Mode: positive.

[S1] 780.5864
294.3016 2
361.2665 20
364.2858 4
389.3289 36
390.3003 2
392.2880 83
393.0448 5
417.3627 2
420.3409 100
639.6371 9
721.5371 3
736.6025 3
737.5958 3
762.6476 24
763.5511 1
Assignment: Best ion formula, uncertain: C45H83NO7P+. tR 3586 s.

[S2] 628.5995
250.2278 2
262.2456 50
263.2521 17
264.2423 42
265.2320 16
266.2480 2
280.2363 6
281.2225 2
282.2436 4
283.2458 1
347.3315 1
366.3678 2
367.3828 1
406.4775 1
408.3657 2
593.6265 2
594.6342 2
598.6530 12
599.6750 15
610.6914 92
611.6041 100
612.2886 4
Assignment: The ion is C42H78NO2+. This scan alone may not settle the call. Some main peaks are unassigned, so the spectrum may be mixed. tR 3587 s.

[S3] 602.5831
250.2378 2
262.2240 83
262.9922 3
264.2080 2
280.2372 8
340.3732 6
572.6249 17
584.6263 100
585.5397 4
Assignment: The ion is C40H76NO2+. This scan alone may not settle the call. Some main peaks are unassigned, so the spectrum may be mixed. tR 3596 s.

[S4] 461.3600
95.0854 3
100.1123 5
109.0999 4 C8H13+
123.1166 3
149.0225 100 C8H5O3+
185.9187 3
224.1248 3
245.1220 2
296.8387 3
341.3017 3
387.1706 4
389.2478 6
414.6650 3
461.3583 4 C29H49O4+ (precursor)
Assignment: C29H49O4+; most likely C29H48O4 as [M+H]+. No structure assigned. This scan alone may not settle the call. tR 3641 s.
Structure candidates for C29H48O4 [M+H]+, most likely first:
- 0.13 1-O-decyl 2-O-undecyl benzene-1,2-dicarboxylate, CCCCCCCCCCCOC(=O)c1ccccc1C(=O)OCCCCCCCCCC
- 0.08 2-henicosoxycarbonylbenzoic acid, CCCCCCCCCCCCCCCCCCCCCOC(=O)c1ccccc1C(=O)O
- 0.79 not listed

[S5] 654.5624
355.2983 35 C25H39O+
381.3358 89 C24H45O3+
382.1778 2
383.3483 39
409.3433 38
410.0264 2
521.4894 3
549.5248 100 C36H69O3+ (loss of C3H7NO3)
550.1803 4
577.5637 15
637.5667 17
Assignment: C39H76NO6+; most likely C39H72O6 as [M+NH4]+. No structure assigned. This scan alone may not settle the call. tR 3650 s.

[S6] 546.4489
98.0510 2
100.1117 100 C6H14N+
109.1004 3
121.0648 2
123.0808 3
133.0849 3
160.8131 2
208.8498 2
237.9541 2
261.1469 3
276.1711 7
291.2286 3
335.7063 2
422.1945 1
448.5430 2
Assignment: The ion is C34H60NO4+. This scan alone may not settle the call. tR 3669 s.

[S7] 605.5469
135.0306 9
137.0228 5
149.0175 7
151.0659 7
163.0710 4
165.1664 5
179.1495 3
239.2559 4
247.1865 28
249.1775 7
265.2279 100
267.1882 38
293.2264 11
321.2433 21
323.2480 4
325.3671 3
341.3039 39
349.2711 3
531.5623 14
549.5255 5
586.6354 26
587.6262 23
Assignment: The ion is C39H73O4+. This scan alone may not settle the call. tR 3695 s.

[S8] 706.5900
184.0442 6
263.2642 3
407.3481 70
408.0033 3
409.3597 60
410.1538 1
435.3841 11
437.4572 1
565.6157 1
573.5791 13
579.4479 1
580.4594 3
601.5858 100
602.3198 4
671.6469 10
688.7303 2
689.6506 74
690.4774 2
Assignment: The ion is C43H80NO6+. This scan alone may not settle the call. tR 3697 s.

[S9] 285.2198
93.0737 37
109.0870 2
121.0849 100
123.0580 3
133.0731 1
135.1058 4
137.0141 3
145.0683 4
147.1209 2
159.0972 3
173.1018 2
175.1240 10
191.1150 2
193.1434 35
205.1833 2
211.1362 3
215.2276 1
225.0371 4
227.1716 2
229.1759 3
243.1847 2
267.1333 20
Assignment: The ion is C20H29O+. This scan alone may not settle the call. Some main peaks are unassigned, so the spectrum may be mixed. tR 3709 s.

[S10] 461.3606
99.1159 2
100.1118 6
149.0226 100 C8H5O3+
236.0589 2
245.0613 2
255.1176 5
284.3196 2
387.1695 6
Assignment: C29H49O4+; most likely C29H48O4 as [M+H]+. No structure assigned. tR 3713 s.
Structure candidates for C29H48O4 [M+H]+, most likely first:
- 0.16 1-O-decyl 2-O-undecyl benzene-1,2-dicarboxylate, CCCCCCCCCCCOC(=O)c1ccccc1C(=O)OCCCCCCCCCC
- 0.10 2-henicosoxycarbonylbenzoic acid, CCCCCCCCCCCCCCCCCCCCCOC(=O)c1ccccc1C(=O)O
- 0.03 2-O-heptan-2-yl 1-O-tetradecyl benzene-1,2-dicarboxylate, CCCCCCCCCCCCCCOC(=O)c1ccccc1C(=O)OC(C)CCCCC
- 0.71 not listed

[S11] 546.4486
95.0854 2
100.1117 100 C6H14N+
133.0846 3
247.2025 2
291.2312 2
315.1219 1
336.8552 1
339.7703 2
407.4932 2
488.1022 1
Assignment: Best ion formula, uncertain: C34H60NO4+. tR 3742 s.

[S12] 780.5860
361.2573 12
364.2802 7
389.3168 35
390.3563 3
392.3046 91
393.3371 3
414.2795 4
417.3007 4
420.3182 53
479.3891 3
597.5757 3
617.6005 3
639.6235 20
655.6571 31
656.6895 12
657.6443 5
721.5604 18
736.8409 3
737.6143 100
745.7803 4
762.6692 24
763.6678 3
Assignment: Best ion formula, uncertain: C45H83NO7P+. tR 3745 s.

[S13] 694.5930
93.0696 19 C7H9+
95.0853 100 C7H11+
97.1009 36 C7H13+
107.0851 13 C8H11+
109.1009 70 C8H13+
111.1164 13 C8H15+
121.1007 39 C9H13+
123.1164 39 C9H15+
133.1007 12 C10H13+
135.1163 34 C10H15+
137.1320 22 C10H17+
149.1318 15 C11H17+
151.1477 11 C11H19+
163.1478 12 C12H19+
239.2360 13 C16H31O+
263.2360 28 C18H31O+
265.2516 14 C18H33O+
395.3141 45 C24H43O4+
397.3296 77 C24H45O4+
409.3302 26 C25H45O4+
421.3296 75 C26H45O4+
575.5010 36 C37H67O4+ (loss of C5H13NO2)
Assignment: Best ion formula, uncertain: C42H80NO6+. tR 3751 s.

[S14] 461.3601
92.0054 2
109.1010 2
123.0041 2
133.8862 2
149.0023 2
149.0225 100 C8H5O3+
213.7651 2
216.0574 2
217.1569 2
255.1188 3
315.9463 2
341.3027 5 C21H41O3+ (loss of C8H8O)
341.6631 2
387.1631 5
413.2542 3
454.9469 2
461.3535 6
Assignment: C29H49O4+; most likely C29H48O4 as [M+H]+. No structure assigned. This scan alone may not settle the call. tR 3776 s.
Structure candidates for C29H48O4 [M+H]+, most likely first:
- 0.13 1-O-decyl 2-O-undecyl benzene-1,2-dicarboxylate, CCCCCCCCCCCOC(=O)c1ccccc1C(=O)OCCCCCCCCCC
- 0.08 2-henicosoxycarbonylbenzoic acid, CCCCCCCCCCCCCCCCCCCCCOC(=O)c1ccccc1C(=O)O
- 0.79 not listed

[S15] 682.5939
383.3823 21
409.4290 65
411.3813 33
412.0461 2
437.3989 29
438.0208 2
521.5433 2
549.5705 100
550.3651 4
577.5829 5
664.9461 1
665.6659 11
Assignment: The ion is C41H80NO6+. This scan alone may not settle the call. tR 3779 s.

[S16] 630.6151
93.0695 1
95.0852 3
109.1009 2
121.1006 2
250.2516 11 C17H32N+
262.2518 100 C18H32N+
264.2673 5 C18H34N+
280.2621 17 C18H34NO+
368.3870 2
390.3712 1
612.6052 4 C42H78NO+ (loss of H2O)
Assignment: Tentatively the lipid Cer 42:2;O2 (C42H81NO3, [M+H-H2O]+). tR 3779 s.

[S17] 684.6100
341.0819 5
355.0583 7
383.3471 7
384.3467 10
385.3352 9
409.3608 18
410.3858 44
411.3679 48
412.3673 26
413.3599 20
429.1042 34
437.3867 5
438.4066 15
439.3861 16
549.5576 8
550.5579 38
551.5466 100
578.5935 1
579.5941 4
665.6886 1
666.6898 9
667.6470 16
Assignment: Best ion formula, uncertain: C41H82NO6+. tR 3785 s.

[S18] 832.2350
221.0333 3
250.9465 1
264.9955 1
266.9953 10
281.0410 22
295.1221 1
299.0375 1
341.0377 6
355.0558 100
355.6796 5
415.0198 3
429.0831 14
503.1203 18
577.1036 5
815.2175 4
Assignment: Likely siloxane background ion. This scan alone may not settle the call. tR 3817 s.

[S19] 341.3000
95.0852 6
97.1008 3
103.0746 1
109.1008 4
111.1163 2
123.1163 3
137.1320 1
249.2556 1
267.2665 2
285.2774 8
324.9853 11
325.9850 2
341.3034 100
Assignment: Small ions: 137.1320 C10H17+, 123.1163 C9H15+, 111.1163 C8H15+, 109.1008 C8H13+, 97.1008 C7H13+, 95.0852 C7H11+. tR 3834 s.

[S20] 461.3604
100.1116 3
101.1139 2
109.1009 3
149.0225 100 C8H5O3+
175.8967 2
183.0499 2
191.2041 2
255.1173 3
255.2363 2
337.4196 2
341.2938 2
387.1686 3
389.2479 4
Assignment: C29H49O4+; most likely C29H48O4 as [M+H]+. No structure assigned. tR 3842 s.
Structure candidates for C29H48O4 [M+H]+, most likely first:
- 0.16 1-O-decyl 2-O-undecyl benzene-1,2-dicarboxylate, CCCCCCCCCCCOC(=O)c1ccccc1C(=O)OCCCCCCCCCC
- 0.10 2-henicosoxycarbonylbenzoic acid, CCCCCCCCCCCCCCCCCCCCCOC(=O)c1ccccc1C(=O)O
- 0.03 2-O-heptan-2-yl 1-O-tetradecyl benzene-1,2-dicarboxylate, CCCCCCCCCCCCCCOC(=O)c1ccccc1C(=O)OC(C)CCCCC
- 0.71 not listed

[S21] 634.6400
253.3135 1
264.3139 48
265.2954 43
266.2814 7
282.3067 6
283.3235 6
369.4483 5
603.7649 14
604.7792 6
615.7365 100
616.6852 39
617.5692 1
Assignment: Likely inorganic or metal-containing ion. This scan alone may not settle the call. tR 3858 s.

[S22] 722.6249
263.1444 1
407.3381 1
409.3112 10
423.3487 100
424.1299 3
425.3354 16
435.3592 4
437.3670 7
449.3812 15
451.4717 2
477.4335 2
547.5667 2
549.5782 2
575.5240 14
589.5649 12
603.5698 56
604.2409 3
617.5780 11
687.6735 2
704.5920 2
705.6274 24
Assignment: The ion is C44H84NO6+. This scan alone may not settle the call. tR 3865 s.

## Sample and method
Organism: Mus musculus
Instrument: LTQ Orbitrap Velos
This injection: method: lipidomics LC-MS/MS positive mode, LTQ Orbitrap Velos; material: lung; treatment: mock infection (PBS); time: 1 days
Data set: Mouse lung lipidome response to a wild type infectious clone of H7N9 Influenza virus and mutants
Keywords: omics, lipidomics, H7N9
